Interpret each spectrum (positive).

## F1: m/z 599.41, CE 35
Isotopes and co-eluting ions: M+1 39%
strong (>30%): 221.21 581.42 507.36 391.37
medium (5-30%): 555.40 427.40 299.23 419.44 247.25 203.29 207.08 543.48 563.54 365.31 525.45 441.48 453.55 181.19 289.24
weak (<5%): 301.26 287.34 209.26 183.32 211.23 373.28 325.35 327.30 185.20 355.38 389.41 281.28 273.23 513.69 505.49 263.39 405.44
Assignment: Ion formula probably C40H55O4+. The call may need more than this one scan. Retention time: 34.5 min.

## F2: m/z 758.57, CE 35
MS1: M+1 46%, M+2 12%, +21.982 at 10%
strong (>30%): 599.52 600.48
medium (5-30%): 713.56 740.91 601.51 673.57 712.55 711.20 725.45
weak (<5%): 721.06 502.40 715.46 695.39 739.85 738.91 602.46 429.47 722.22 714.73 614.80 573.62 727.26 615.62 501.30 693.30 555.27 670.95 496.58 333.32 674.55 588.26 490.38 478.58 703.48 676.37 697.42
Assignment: Ion formula probably C42H81NO8P+. The call may need more than this one scan. Estimated probability 0.66. Retention time: 34.5 min.

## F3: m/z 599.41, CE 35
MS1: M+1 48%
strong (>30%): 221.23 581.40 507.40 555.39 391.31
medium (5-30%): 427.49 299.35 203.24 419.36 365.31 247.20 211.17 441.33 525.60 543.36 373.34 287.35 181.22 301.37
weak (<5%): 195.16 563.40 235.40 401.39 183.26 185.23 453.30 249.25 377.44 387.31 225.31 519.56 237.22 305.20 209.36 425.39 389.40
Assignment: Ion formula probably C40H55O4+. The call may need more than this one scan. Estimated probability 0.76. Retention time: 34.5 min.

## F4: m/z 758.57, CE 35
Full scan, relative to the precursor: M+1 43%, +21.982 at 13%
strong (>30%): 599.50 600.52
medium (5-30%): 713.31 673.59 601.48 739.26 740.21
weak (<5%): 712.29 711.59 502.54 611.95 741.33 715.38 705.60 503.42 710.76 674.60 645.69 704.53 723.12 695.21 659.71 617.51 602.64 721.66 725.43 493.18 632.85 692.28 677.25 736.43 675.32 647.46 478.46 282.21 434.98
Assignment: Ion formula probably C42H81NO8P+. The call may need more than this one scan. Estimated probability 0.60. Retention time: 34.5 min.

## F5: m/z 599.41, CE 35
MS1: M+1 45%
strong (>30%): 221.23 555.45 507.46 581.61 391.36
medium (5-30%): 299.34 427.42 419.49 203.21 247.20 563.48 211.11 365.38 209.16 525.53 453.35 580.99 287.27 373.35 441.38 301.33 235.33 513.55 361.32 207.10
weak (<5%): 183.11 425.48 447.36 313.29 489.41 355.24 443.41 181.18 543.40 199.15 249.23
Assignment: Ion formula probably C40H55O4+. The call may need more than this one scan. Retention time: 34.5 min.

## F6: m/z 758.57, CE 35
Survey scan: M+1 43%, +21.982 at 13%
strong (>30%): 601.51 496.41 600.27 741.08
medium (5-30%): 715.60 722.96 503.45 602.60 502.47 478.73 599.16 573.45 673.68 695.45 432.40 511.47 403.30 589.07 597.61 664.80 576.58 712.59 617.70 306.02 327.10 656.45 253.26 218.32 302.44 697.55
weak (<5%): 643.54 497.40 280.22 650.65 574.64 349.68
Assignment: Ion formula probably C42H81NO8P+. The call may need more than this one scan. Retention time: 34.6 min.

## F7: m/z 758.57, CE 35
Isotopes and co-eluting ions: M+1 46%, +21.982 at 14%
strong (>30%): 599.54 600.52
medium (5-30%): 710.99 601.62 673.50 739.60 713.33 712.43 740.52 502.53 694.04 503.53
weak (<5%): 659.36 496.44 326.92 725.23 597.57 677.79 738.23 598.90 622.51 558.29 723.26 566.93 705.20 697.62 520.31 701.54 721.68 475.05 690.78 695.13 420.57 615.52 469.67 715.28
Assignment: Ion formula probably C42H81NO8P+. The call may need more than this one scan. Estimated probability 0.76. Retention time: 34.6 min.

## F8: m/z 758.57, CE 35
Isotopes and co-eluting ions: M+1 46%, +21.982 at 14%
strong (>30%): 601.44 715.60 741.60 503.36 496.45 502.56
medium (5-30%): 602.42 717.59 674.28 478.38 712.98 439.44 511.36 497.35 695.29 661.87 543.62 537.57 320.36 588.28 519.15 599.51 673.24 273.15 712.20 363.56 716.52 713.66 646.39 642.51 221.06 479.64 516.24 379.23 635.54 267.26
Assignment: Ion formula probably C42H81NO8P+. The call may need more than this one scan. Retention time: 34.6 min.

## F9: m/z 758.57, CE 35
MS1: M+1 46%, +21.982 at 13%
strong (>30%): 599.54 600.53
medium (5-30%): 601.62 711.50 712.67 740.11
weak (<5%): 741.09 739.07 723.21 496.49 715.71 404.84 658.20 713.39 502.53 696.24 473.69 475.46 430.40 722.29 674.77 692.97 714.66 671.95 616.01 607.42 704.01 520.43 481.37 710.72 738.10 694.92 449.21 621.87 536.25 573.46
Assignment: Ion formula probably C42H81NO8P+. The call may need more than this one scan. Estimated probability 0.73. Retention time: 34.6 min.

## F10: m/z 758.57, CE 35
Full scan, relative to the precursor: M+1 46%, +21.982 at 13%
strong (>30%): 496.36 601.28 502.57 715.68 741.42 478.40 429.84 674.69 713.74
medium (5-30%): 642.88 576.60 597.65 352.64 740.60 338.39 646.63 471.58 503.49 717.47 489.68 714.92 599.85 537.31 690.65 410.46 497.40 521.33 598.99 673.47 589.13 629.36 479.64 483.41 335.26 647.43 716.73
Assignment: Ion formula probably C42H81NO8P+. The call may need more than this one scan. Retention time: 34.6 min.

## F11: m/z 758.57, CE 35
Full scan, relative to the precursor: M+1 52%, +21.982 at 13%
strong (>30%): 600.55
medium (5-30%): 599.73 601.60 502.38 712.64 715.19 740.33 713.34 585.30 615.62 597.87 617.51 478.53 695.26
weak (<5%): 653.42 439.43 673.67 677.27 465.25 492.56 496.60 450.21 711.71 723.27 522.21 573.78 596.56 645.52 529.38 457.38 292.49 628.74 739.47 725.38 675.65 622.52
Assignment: Ion formula probably C42H81NO8P+. The call may need more than this one scan. Estimated probability 0.76. Retention time: 34.7 min.

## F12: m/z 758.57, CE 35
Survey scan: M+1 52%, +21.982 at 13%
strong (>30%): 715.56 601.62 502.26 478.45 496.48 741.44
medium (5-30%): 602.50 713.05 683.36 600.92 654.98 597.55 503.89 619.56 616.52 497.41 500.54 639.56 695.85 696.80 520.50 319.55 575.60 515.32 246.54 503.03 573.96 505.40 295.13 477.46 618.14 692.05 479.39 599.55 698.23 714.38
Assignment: Ion formula probably C42H81NO8P+. The call may need more than this one scan. Retention time: 34.7 min.

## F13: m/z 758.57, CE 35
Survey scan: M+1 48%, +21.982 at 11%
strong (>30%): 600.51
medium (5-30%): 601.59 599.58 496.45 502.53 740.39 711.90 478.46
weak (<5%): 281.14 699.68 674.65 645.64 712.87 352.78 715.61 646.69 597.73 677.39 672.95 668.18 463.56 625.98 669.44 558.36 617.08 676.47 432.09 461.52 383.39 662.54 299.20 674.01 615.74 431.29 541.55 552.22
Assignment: Ion formula probably C42H81NO8P+. The call may need more than this one scan. Estimated probability 0.76. Retention time: 34.7 min.

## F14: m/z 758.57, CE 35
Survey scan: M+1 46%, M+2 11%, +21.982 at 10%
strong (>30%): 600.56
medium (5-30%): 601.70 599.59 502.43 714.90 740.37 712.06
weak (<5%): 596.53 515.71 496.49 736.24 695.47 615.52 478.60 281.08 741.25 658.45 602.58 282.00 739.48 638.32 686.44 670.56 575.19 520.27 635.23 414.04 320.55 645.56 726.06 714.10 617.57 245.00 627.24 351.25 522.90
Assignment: Ion formula probably C42H81NO8P+. The call may need more than this one scan. Estimated probability 0.76. Retention time: 34.8 min.

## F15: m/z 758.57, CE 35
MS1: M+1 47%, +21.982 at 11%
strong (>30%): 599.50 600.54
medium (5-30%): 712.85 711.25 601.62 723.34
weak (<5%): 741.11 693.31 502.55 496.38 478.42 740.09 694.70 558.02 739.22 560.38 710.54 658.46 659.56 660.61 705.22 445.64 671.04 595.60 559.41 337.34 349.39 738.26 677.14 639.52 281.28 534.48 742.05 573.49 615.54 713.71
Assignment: Ion formula probably C42H81NO8P+. The call may need more than this one scan. Estimated probability 0.75. Retention time: 34.8 min.

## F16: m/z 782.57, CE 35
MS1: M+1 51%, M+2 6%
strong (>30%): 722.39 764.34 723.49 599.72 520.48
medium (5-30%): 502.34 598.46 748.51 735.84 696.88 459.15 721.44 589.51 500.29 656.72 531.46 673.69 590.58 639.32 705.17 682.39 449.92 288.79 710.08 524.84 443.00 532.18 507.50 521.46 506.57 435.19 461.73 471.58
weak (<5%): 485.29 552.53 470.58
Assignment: Ion formula probably C42H82NNaO8P+. The call may need more than this one scan. Retention time: 34.8 min.

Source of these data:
Listed for the study as a whole: Medicago truncatula, blank sample
Mass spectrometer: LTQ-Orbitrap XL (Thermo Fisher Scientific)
Run details: treatment: Unlabeled; cultivar: Jemalong A17; organism: Medicago truncatula; tissue: shoot
Project: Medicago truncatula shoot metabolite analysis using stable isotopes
